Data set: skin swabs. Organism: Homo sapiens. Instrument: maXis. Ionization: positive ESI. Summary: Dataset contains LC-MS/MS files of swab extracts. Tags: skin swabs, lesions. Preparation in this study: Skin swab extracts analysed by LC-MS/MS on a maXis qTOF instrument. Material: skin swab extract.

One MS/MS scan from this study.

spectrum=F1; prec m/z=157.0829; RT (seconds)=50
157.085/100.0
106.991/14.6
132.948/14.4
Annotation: Best ion formula, uncertain: C6H14NaO3+. This ion alone may not settle the call.
